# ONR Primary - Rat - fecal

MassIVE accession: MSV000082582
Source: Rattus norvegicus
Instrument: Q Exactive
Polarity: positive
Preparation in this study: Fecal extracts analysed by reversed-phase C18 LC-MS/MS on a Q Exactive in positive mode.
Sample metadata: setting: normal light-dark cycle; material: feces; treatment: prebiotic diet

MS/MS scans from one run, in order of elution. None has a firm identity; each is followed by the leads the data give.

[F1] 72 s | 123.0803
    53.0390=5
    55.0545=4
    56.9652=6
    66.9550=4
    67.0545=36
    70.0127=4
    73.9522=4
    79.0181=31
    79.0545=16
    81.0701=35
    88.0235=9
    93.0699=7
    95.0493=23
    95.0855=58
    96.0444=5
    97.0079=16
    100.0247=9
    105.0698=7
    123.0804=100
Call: Ion C8H11O+, likely [M+H]+ of C8H10O; structure open.
Annotated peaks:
123.0804 C8H11O+ precursor
105.0698 C8H9+ (loss of H2O)
95.0855 C7H11+ (loss of CO)
95.0493 C6H7O+ (loss of C2H4)
93.0699 C7H9+ (loss of CH2O)
81.0701 C6H9+ (loss of C2H2O)
79.0545 C6H7+ (loss of C2H4O)
79.0181 C5H3O+ (loss of C3H8)
67.0545 C5H7+ (loss of C3H4O)
55.0545 C4H7+ (loss of C4H4O)
53.0390 C4H5+ (loss of C4H6O)

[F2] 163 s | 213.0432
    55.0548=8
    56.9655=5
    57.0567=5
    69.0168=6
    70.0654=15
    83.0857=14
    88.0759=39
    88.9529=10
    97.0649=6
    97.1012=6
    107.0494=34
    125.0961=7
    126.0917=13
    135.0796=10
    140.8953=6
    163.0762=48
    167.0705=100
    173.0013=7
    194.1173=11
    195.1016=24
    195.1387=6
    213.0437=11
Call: Fragments with one fitting formula: 107.0494 C7H7O+, 97.0649 C6H9O+, 70.0654 C4H8N+, 55.0548 C4H7+. Often a marker: 70.0654 (proline immonium); isomers are possible. No formula scored well. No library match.

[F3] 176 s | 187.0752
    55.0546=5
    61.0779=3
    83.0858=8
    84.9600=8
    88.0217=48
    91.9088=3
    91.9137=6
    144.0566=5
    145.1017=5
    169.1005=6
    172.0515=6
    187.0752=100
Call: Tentative composition C12H11O2+. This scan alone may not settle the call.

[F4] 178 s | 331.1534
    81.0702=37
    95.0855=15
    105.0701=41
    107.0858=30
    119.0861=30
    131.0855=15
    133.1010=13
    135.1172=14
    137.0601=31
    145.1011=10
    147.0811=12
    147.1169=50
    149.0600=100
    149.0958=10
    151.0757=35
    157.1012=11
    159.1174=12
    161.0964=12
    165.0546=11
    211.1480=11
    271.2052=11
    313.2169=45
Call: Tentative composition C19H23O5+.
Annotated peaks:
211.1480 C16H19+ (loss of C3H4O5)
165.0546 C9H9O3+ (loss of C10H14O2)
161.0964 C11H13O+ (loss of C8H10O4)
159.1174 C12H15+ (loss of C7H8O5)
157.1012 C12H13+ (loss of C7H10O5)
151.0757 C9H11O2+ (loss of C10H12O3)
149.0958 C10H13O+ (loss of C9H10O4)
149.0600 C9H9O2+ (loss of C10H14O3)
147.1169 C11H15+ (loss of C8H8O5)
147.0811 C10H11O+ (loss of C9H12O4)
145.1011 C11H13+ (loss of C8H10O5)
137.0601 C8H9O2+ (loss of C11H14O3)
135.1172 C10H15+ (loss of C9H8O5)
133.1010 C10H13+ (loss of C9H10O5)
131.0855 C10H11+
119.0861 C9H11+
107.0858 C8H11+
105.0701 C8H9+
95.0855 C7H11+
81.0702 C6H9+

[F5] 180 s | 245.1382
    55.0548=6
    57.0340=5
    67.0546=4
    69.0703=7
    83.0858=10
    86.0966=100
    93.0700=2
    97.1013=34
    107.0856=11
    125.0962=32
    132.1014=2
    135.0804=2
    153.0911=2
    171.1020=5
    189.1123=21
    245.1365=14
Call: Neutral losses: C6H10O5 to 83.0858. Fragments with one fitting formula: 171.1020 C9H15O3+, 125.0962 C8H13O+, 107.0856 C8H11+, 97.1013 C7H13+, 86.0966 C5H12N+, 83.0858 C6H11+, 69.0703 C5H9+, 55.0548 C4H7+. Often a marker: 86.0966 (leucine or isoleucine immonium); isomers are possible. No formula scored well. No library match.

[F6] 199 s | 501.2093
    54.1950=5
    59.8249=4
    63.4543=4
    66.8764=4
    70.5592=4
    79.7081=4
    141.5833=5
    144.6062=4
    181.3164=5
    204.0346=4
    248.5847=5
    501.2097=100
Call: Composition C25H34NaO9+; not identified further. Another ion of the same compound would help confirm this.

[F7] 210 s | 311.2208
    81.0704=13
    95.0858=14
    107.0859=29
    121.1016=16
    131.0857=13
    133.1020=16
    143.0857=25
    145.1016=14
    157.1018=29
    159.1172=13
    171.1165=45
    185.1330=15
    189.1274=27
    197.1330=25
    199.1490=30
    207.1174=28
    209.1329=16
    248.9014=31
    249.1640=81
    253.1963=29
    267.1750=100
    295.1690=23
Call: Tentative composition C18H31O4+. Another ion of the same compound would help confirm this. Some main peaks are unassigned, so the spectrum may be mixed.

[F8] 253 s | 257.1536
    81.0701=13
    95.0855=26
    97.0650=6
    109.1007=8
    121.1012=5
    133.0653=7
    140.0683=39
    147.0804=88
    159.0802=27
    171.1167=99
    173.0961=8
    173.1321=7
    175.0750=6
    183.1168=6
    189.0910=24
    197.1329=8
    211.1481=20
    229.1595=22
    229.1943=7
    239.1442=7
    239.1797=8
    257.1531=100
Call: [M+H-H2O]+ of C17H22O3; best candidate, uncertain: Podocarpic acid, CC1(C(=O)O)CCCC2(C)c3cc(O)ccc3CCC12.
Annotated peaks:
257.1531 C17H21O2+ precursor
239.1442 C17H19O+ (loss of H2O)
229.1595 C16H21O+ (loss of CO)
211.1481 C16H19+ (loss of CH2O2)
197.1329 C15H17+ (loss of C2H4O2)
189.0910 C12H13O2+ (loss of C5H8)
183.1168 C14H15+ (loss of C3H6O2)
175.0750 C11H11O2+ (loss of C6H10)
173.1321 C13H17+ (loss of C4H4O2)
173.0961 C12H13O+ (loss of C5H8O)
171.1167 C13H15+ (loss of C4H6O2)
159.0802 C11H11O+ (loss of C6H10O)
147.0804 C10H11O+ (loss of C7H10O)
133.0653 C9H9O+ (loss of C8H12O)
121.1012 C9H13+ (loss of C8H8O2)
109.1007 C8H13+ (loss of C9H8O2)
97.0650 C6H9O+ (loss of C11H12O)
95.0855 C7H11+ (loss of C10H10O2)
81.0701 C6H9+ (loss of C11H12O2)
Possible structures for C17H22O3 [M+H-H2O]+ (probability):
Podocarpic acid, CC1(C(=O)O)CCCC2(C)c3cc(O)ccc3CCC12 69%
not listed 31%

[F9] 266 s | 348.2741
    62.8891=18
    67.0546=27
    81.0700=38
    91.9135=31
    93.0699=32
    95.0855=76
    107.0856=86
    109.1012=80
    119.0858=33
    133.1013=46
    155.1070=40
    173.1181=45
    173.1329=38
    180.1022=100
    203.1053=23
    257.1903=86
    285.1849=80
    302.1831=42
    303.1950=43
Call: Tentative composition C18H38NO5+.
Annotated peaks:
180.1022 C10H14NO2+ (loss of C8H24O3)
173.1329 C13H17+ (loss of C5H21NO5)
173.1181 C9H17O3+ (loss of C9H21NO2)
155.1070 C9H15O2+ (loss of C9H23NO3)
133.1013 C10H13+
119.0858 C9H11+
109.1012 C8H13+
107.0856 C8H11+
95.0855 C7H11+
93.0699 C7H9+
81.0700 C6H9+
67.0546 C5H7+

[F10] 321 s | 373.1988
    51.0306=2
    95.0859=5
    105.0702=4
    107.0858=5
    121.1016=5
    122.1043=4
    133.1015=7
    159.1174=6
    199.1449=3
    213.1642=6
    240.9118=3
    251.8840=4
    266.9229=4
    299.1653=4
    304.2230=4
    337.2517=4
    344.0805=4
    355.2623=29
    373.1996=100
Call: Tentative composition C20H30NaO5+.

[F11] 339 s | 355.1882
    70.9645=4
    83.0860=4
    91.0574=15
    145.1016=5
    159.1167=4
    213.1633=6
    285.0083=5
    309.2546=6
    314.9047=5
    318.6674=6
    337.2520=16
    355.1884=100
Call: Fragments with one fitting formula: 159.1167 C12H15+, 145.1016 C11H13+, 83.0860 C6H11+. No formula scored well. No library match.

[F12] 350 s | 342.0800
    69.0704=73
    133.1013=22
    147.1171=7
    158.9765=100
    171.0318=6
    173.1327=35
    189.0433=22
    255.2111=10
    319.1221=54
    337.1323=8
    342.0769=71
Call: Fragments with one fitting formula: 133.1013 C10H13+, 69.0704 C5H9+. No formula scored well. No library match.

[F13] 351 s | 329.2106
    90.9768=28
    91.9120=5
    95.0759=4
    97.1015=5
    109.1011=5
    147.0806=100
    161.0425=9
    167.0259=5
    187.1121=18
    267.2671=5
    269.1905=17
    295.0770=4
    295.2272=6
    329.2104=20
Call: Ion C21H29O3+, likely [M+H]+ of C21H28O3; structure open.
Annotated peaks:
329.2104 C21H29O3+ precursor
269.1905 C19H25O+ (loss of C2H4O2)
187.1121 C13H15O+ (loss of C8H14O2)
147.0806 C10H11O+ (loss of C11H18O2)
109.1011 C8H13+
97.1015 C7H13+
Possible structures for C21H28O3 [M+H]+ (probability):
methyl 7-oxodehydroabietate, COC(=O)C1(C)CCCC2(C)c3ccc(C(C)C)cc3C(=O)CC12 34%
C=C(C)c1cc(O)cc2c1CCC1C(C)(C(=O)OC)CCCC21C 8%
not listed 58%

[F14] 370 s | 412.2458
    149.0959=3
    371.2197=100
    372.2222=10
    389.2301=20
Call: Tentative composition C23H35NNaO4+. Another ion of the same compound would help confirm this.
Annotated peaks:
371.2197 C21H32NaO4+ (loss of C2H3N)

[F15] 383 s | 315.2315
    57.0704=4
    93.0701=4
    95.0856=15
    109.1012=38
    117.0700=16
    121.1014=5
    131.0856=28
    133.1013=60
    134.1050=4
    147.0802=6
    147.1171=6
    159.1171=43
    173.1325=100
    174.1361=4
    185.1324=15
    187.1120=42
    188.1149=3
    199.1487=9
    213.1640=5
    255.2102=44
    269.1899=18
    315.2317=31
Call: Tentatively Methyl dehydroabietate, COC(=O)C1(C)CCCC2(C)c3ccc(C(C)C)cc3CCC12 or a related isomer (C21H30O2, [M+H]+). Class: Prenol lipids.
Annotated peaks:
315.2317 C21H31O2+ precursor
269.1899 C19H25O+ (loss of C2H6O)
255.2102 C19H27+ (loss of C2H4O2)
213.1640 C16H21+ (loss of C5H10O2)
199.1487 C15H19+ (loss of C6H12O2)
187.1120 C13H15O+ (loss of C8H16O)
185.1324 C14H17+ (loss of C7H14O2)
173.1325 C13H17+ (loss of C8H14O2)
159.1171 C12H15+ (loss of C9H16O2)
147.1171 C11H15+ (loss of C10H16O2)
147.0802 C10H11O+ (loss of C11H20O)
133.1013 C10H13+ (loss of C11H18O2)
131.0856 C10H11+ (loss of C11H20O2)
121.1014 C9H13+ (loss of C12H18O2)
117.0700 C9H9+ (loss of C12H22O2)
109.1012 C8H13+
95.0856 C7H11+
93.0701 C7H9+
Possible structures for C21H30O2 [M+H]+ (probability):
Methyl dehydroabietate, COC(=O)C1(C)CCCC2(C)c3ccc(C(C)C)cc3CCC12 23%
Cc1cc2c(cc1C(C)C)CCC1C(C)(C(=O)O)CCCC21C 3%
not listed 74%

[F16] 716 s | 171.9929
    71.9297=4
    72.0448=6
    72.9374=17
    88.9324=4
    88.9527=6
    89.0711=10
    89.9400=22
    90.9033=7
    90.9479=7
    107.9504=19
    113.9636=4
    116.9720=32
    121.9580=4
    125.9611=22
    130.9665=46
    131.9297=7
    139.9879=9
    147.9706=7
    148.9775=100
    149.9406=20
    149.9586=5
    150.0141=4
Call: Likely inorganic or metal-containing ion.
